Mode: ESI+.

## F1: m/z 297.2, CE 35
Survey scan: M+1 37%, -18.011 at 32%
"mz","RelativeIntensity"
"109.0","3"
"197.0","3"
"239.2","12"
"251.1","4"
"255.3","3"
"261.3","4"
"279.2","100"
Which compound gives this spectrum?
Best ion formula, uncertain: C18H33O3+. A better scan would help confirm this. Observed at 4469 s.

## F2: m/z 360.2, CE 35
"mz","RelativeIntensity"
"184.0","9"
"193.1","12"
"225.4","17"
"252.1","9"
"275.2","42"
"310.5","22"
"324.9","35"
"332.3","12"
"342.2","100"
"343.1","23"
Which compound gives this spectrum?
Best ion formula, uncertain: C18H34NO6+. This spectrum alone may not be enough to confirm it. The spectrum may be mixed. Observed at 4470 s.

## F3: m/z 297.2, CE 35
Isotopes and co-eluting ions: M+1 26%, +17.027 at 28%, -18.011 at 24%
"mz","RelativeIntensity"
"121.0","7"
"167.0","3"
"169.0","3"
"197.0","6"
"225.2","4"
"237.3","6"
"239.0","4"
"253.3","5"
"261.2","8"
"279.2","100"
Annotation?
Best ion formula, uncertain: C18H33O3+. A better scan would help confirm this. Observed at 4471 s.

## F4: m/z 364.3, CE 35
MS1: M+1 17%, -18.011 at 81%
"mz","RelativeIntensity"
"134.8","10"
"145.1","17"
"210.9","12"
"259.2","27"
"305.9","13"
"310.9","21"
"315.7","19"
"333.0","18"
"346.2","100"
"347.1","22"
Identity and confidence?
Best ion formula, uncertain: C18H38NO6+. This spectrum alone may not be enough to confirm it. Observed at 4481 s.

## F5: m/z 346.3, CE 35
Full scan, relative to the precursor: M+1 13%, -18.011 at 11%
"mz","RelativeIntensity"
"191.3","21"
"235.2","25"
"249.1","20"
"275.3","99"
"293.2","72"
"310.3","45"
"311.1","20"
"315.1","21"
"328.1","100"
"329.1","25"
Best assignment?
Best ion formula, uncertain: C18H36NO5+. This spectrum alone may not be enough to confirm it. Observed at 4482 s.

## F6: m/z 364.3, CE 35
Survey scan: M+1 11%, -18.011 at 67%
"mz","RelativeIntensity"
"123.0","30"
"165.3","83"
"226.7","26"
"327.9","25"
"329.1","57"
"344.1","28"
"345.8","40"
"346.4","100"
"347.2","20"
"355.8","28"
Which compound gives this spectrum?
Best ion formula, uncertain: C18H38NO6+. This spectrum alone may not be enough to confirm it. Observed at 4483 s.

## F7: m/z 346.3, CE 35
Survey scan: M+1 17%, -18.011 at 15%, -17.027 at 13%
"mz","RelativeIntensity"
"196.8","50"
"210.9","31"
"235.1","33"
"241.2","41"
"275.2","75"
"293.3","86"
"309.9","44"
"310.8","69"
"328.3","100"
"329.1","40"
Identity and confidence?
Best ion formula, uncertain: C18H36NO5+. This spectrum alone may not be enough to confirm it. Observed at 4483 s.

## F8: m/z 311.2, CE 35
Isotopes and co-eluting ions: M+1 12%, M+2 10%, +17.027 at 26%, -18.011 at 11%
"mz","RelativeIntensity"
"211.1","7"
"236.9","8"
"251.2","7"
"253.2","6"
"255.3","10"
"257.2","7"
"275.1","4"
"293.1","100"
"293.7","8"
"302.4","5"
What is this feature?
Best ion formula, uncertain: C18H31O4+. This spectrum alone may not be enough to confirm it. Observed at 4487 s.

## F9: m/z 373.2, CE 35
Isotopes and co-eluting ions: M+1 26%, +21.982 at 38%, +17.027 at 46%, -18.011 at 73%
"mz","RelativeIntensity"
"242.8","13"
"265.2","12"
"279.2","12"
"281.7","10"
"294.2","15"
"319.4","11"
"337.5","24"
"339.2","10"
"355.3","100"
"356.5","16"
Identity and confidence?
Best ion formula, uncertain: C23H33O4+. This spectrum alone may not be enough to confirm it. Observed at 4490 s.

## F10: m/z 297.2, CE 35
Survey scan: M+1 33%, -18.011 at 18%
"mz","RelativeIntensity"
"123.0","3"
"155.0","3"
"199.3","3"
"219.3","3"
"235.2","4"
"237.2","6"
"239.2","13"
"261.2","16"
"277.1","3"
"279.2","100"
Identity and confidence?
Best ion formula, uncertain: C18H33O3+. A better scan would help confirm this. Observed at 4492 s.

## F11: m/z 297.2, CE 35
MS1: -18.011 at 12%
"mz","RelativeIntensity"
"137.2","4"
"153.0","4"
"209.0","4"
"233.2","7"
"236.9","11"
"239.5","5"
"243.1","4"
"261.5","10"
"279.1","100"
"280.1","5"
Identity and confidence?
Best ion formula, uncertain: C18H33O3+. A better scan would help confirm this. Observed at 4494 s.

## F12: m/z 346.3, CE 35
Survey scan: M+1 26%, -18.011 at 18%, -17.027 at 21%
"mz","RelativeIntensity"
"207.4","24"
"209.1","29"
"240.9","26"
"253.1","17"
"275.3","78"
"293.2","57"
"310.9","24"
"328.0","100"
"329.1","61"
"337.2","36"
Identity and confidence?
Best ion formula, uncertain: C18H36NO5+. This spectrum alone may not be enough to confirm it. Observed at 4506 s.

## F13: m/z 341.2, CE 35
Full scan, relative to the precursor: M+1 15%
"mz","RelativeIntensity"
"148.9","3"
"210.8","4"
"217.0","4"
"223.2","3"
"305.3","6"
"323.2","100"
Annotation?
Best ion formula, uncertain: C23H33O2+. This spectrum alone may not be enough to confirm it. Observed at 4509 s.

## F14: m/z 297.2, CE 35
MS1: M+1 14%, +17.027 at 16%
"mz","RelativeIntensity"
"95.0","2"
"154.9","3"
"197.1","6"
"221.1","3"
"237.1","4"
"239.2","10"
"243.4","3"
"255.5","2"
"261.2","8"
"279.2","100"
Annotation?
Best ion formula, uncertain: C18H33O3+. This spectrum alone may not be enough to confirm it. Observed at 4517 s.

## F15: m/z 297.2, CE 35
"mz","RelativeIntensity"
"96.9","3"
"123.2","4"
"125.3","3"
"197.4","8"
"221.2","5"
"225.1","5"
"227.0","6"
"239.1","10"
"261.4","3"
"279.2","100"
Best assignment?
Best ion formula, uncertain: C18H33O3+. This spectrum alone may not be enough to confirm it. Observed at 4520 s.

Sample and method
Instrument: LTQ-FT (Thermo Fisher Scientific)
Sample metadata: blank or medium control
Dataset: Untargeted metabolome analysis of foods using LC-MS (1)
